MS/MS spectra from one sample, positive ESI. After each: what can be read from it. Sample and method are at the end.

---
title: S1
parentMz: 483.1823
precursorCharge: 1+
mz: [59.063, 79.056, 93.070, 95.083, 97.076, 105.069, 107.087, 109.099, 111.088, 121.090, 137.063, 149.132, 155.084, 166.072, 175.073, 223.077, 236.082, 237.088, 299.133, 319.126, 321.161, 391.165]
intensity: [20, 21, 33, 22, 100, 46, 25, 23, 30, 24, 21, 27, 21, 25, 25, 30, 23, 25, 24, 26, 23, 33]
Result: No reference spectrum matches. Formula: undetermined. Small ions: 149.132 C11H17+, 105.069 C8H9+, 97.076 C5H9N2+, 93.070 C7H9+. It comes off at 23.9 min.

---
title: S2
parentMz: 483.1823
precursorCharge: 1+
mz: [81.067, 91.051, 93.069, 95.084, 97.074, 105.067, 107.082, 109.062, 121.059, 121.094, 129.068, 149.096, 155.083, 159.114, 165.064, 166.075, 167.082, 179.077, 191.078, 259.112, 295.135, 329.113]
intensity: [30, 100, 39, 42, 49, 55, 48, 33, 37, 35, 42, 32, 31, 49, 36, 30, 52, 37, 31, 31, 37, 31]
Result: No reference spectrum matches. Formula: undetermined. It comes off at 23.9 min.

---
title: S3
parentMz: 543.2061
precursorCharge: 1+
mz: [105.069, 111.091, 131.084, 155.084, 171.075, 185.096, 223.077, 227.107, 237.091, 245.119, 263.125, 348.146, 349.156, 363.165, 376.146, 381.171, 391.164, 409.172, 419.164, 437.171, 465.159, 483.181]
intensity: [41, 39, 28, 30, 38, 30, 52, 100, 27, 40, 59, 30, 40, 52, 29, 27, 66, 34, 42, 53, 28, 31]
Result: Ion formula probably C25H35O13+. A better scan would help confirm this. It comes off at 23.9 min.

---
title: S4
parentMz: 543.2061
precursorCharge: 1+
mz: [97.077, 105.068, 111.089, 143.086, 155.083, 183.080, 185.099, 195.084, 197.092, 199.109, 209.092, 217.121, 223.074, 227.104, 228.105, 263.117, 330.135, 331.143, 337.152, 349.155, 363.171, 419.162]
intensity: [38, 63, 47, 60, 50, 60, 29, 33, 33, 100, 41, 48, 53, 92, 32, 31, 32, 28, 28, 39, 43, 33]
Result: Ion formula probably C25H35O13+. A better scan would help confirm this. It comes off at 23.9 min.

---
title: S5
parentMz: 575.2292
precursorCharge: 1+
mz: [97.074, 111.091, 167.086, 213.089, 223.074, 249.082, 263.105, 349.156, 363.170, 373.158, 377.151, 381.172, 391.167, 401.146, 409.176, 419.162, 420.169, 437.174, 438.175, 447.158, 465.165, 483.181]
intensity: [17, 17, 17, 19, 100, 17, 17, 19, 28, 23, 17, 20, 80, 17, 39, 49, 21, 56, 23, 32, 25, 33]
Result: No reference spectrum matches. Formula: undetermined. Small ions: 111.091 C6H11N2+. It comes off at 24.0 min.

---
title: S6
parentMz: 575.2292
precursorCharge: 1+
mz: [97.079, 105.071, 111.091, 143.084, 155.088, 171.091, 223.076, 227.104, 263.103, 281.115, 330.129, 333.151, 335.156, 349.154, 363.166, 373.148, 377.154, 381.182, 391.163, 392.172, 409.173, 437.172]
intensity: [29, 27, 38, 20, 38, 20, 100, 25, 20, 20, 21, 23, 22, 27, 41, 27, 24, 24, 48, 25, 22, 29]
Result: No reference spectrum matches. Formula: undetermined. Small ions: 111.091 C6H11N2+. It comes off at 24.0 min.

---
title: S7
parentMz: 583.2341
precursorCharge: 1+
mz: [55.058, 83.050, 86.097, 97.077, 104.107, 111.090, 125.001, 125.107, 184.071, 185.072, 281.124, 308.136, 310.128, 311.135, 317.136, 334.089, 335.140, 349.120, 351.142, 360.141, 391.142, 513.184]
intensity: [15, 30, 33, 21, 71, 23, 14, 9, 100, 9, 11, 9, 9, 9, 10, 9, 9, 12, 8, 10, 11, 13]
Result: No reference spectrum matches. Formula: undetermined. Small ions: 125.107 C7H13N2+, 104.107 C5H14NO+, 97.077 C5H9N2+, 86.097 C5H12N+, 83.050 C5H7O+. Often a marker: 104.107 (choline); isomers are possible. It comes off at 24.1 min.

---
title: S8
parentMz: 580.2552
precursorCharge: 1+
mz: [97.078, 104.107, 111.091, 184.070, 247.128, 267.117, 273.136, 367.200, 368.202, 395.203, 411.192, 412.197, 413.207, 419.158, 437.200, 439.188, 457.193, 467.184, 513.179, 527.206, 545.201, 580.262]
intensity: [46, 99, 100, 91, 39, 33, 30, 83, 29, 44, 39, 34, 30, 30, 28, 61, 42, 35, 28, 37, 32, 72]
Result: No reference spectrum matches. Formula: undetermined. Small ions: 104.107 C5H14NO+. Often a marker: 104.107 (choline); isomers are possible. It comes off at 24.1 min.

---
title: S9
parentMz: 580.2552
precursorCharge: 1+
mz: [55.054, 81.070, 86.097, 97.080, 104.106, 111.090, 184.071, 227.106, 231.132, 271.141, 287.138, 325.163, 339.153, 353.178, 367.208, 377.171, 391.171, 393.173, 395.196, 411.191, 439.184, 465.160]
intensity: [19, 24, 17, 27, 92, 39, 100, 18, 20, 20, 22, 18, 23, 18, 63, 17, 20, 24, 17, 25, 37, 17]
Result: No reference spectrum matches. Formula: undetermined. Small ions: 104.106 C5H14NO+, 86.097 C5H12N+, 81.070 C6H9+, 55.054 C4H7+. Often a marker: 104.106 (choline); isomers are possible. It comes off at 24.1 min.

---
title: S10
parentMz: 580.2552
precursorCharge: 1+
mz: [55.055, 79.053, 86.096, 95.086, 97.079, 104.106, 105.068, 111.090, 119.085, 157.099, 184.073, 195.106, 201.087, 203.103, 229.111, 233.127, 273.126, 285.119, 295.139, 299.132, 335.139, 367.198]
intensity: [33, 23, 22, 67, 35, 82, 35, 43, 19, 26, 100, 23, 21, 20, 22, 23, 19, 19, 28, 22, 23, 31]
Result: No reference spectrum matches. Formula: undetermined. Small ions: 119.085 C9H11+, 104.106 C5H14NO+, 95.086 C7H11+, 86.096 C5H12N+, 79.053 C6H7+. Often a marker: 104.106 (choline); isomers are possible. It comes off at 24.1 min.

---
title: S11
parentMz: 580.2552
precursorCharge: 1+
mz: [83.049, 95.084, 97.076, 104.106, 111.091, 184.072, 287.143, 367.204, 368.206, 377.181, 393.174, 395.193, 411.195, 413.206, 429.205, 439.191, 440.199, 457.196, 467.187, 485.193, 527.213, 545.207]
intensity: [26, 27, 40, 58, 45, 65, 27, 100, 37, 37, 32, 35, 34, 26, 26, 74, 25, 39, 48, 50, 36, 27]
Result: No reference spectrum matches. Formula: undetermined. Small ions: 111.091 C6H11N2+, 104.106 C5H14NO+, 97.076 C5H9N2+. Often a marker: 104.106 (choline); isomers are possible. It comes off at 24.2 min.

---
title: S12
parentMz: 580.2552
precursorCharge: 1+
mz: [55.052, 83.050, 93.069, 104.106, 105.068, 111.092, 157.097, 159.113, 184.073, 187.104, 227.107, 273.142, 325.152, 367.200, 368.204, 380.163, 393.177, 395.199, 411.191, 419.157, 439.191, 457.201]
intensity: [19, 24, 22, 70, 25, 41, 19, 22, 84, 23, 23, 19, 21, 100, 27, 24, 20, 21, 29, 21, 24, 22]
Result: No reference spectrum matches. Formula: undetermined. Small ions: 111.092 C6H11N2+, 104.106 C5H14NO+. Often a marker: 104.106 (choline); isomers are possible. It comes off at 24.2 min.

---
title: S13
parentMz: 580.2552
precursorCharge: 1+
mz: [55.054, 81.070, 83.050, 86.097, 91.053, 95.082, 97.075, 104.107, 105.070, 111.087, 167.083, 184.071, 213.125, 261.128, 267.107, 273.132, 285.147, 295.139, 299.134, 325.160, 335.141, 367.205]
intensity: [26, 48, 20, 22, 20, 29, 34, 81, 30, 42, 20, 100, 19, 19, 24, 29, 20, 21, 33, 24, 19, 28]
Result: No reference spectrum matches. Formula: undetermined. Small ions: 105.070 C8H9+, 104.107 C5H14NO+, 97.075 C5H9N2+, 86.097 C5H12N+, 81.070 C6H9+, 55.054 C4H7+. Often a marker: 104.107 (choline); isomers are possible. It comes off at 24.2 min.

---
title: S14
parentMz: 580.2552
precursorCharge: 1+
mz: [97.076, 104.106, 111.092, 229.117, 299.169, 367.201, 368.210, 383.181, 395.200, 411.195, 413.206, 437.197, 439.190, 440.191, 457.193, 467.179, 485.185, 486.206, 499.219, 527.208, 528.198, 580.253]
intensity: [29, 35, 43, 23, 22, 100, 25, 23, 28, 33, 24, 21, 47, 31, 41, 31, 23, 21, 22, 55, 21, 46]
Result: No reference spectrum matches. Formula: undetermined. Small ions: 111.092 C6H11N2+, 104.106 C5H14NO+, 97.076 C5H9N2+. Often a marker: 104.106 (choline); isomers are possible. It comes off at 24.2 min.

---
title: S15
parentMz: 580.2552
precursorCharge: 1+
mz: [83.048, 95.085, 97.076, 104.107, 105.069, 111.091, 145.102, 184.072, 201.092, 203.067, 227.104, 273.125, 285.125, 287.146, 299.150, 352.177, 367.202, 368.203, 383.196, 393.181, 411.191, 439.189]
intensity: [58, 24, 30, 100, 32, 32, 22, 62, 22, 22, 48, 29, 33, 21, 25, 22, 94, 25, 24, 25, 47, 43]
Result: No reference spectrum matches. Formula: undetermined. Small ions: 111.091 C6H11N2+, 105.069 C8H9+, 104.107 C5H14NO+, 97.076 C5H9N2+, 95.085 C7H11+. Often a marker: 104.107 (choline); isomers are possible. It comes off at 24.2 min.

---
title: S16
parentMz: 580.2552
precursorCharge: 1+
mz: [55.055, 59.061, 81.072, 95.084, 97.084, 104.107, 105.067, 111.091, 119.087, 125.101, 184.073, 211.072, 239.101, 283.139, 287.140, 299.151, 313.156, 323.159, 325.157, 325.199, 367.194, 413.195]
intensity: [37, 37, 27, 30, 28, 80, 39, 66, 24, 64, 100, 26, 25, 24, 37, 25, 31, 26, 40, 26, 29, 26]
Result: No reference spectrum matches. Formula: undetermined. Small ions: 111.091 C6H11N2+, 104.107 C5H14NO+, 59.061 C2H7N2+. Often a marker: 104.107 (choline); isomers are possible. It comes off at 24.2 min.

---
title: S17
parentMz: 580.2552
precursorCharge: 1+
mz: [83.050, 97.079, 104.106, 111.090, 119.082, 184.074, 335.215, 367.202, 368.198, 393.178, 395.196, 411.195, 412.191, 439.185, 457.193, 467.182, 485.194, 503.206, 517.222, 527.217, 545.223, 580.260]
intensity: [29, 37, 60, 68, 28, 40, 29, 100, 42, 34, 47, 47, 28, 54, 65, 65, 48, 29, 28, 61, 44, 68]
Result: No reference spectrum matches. Formula: undetermined. Small ions: 104.106 C5H14NO+, 83.050 C5H7O+. Often a marker: 104.106 (choline); isomers are possible. It comes off at 24.2 min.

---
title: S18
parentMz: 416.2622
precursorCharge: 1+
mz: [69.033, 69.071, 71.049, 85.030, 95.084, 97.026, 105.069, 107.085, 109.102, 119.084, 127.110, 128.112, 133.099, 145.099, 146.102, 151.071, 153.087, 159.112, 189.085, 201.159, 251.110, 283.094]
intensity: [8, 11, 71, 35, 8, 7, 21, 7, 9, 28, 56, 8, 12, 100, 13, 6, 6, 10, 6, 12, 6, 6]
ion: ["C4H5O+", "C5H9+", "C4H7O+", null, null, null, "C8H9+", "C8H11+", null, "C9H11+", null, null, null, "C11H13+", null, null, null, null, null, null, "C10H19O7+", null]
Result: Likely formula C21H34O7 ([M+NH4]+, ion C21H38NO7+). Likely class: Prenol lipids. A better scan would help confirm this. It comes off at 24.3 min.

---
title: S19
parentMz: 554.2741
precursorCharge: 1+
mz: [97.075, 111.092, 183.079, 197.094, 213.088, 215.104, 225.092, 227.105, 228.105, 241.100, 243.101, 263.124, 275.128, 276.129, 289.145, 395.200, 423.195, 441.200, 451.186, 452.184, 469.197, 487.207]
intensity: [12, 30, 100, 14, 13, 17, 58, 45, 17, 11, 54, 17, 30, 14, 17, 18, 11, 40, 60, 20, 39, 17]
ion: ["C5H9N2+", "C6H11N2+", "C13H11O+", "C14H13O+", "C12H11N3O+•", null, null, "C15H15O2+", null, "C19H13+", "C15H15O3+", "C13H17N3O3+•", null, null, null, "C28H27O2+", "C29H27O3+", "C29H29O4+", null, null, null, "C31H27N4O2+ (loss of CH9NO2)"]
Result: [M+H]+ of C32H35N5O4; best candidate, uncertain: CC1CN(C(C)CO)C(=O)c2cc(-c3cncnc3)cnc2OC1CN(C)Cc1ccc(Oc2ccccc2)cc1. A better scan would help confirm this. It comes off at 24.6 min.
Candidates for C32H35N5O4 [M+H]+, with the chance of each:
CC1CN(C(C)CO)C(=O)c2cc(-c3cncnc3)cnc2OC1CN(C)Cc1ccc(Oc2ccccc2)cc1: 66%
not listed: 34%

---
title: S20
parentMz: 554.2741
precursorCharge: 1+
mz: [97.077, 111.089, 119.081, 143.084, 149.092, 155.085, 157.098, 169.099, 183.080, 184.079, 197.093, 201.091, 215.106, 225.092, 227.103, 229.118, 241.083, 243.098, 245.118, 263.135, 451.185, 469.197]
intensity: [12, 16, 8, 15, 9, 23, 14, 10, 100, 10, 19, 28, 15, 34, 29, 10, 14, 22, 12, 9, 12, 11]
ion: [null, null, null, "C11H11+", null, "C12H11+", null, "C13H13+", "C13H11O+", null, null, "C13H13O2+", "C14H15O2+", null, null, null, null, null, "C18H15N+•", null, "C30H27O4+", "C30H29O5+ (loss of CH11NO3)"]
Result: Likely formula C31H36O8 ([M+NH4]+, ion C31H40NO8+). It comes off at 24.6 min.

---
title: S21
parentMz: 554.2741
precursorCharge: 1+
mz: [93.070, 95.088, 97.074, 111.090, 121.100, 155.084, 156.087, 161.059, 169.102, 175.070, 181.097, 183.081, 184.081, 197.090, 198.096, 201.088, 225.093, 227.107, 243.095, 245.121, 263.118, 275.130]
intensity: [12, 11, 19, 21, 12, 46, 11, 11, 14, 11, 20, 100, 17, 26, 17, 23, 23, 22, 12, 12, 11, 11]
ion: ["C7H9+", null, null, "C6H11N2+", "C9H13+", "C12H11+", null, "C10H9O2+", "C13H13+", "C6H11N2O4+", "C9H13N2O2+", "C13H11O+ from *Cc1ccc(Oc2ccccc2)cc1", "C6H10N5O2+", null, null, "C11H11N3O+•", null, "C15H15O2+", "C8H13N5O4+•", null, "C17H15N2O+", "C19H17NO+•"]
Result: Likely CC1CN(C(C)CO)C(=O)c2cc(-c3cncnc3)cnc2OC1CN(C)Cc1ccc(Oc2ccccc2)cc1 (C32H35N5O4, [M+H]+). It comes off at 24.6 min.
Candidates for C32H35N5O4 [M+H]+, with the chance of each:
CC1CN(C(C)CO)C(=O)c2cc(-c3cncnc3)cnc2OC1CN(C)Cc1ccc(Oc2ccccc2)cc1: 71%
not listed: 29%

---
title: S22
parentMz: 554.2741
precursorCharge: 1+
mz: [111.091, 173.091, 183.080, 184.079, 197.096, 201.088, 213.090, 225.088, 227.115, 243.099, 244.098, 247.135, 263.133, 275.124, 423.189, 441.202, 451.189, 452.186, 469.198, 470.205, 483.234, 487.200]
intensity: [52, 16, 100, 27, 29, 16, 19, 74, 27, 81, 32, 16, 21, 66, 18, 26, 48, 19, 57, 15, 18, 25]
ion: ["C6H11N2+", "C7H13N2O3+", "C13H11O+", null, "C14H13O+", null, "C14H13O2+", "C13H11N3O+•", null, null, "C17H12N2+•", "C18H17N+•", null, "C14H17N3O3+•", null, null, null, null, "C31H25N4O+ (loss of CH11NO3)", "C28H28N3O4+ (loss of C4H8N2)", "C29H31N4O3+ (loss of C3H5NO)", null]
Result: [M+H]+ of C32H35N5O4; best candidate, uncertain: CC1CN(C(C)CO)C(=O)c2cc(-c3cncnc3)cnc2OC1CN(C)Cc1ccc(Oc2ccccc2)cc1. A better scan would help confirm this. It comes off at 24.6 min.
Candidates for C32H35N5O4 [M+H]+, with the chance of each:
CC1CN(C(C)CO)C(=O)c2cc(-c3cncnc3)cnc2OC1CN(C)Cc1ccc(Oc2ccccc2)cc1: 66%
not listed: 34%

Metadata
Source: Sarcandra hainanensis
MS platform: 6520B Q-TOF LC/MS
This injection: material: plant extract
Title: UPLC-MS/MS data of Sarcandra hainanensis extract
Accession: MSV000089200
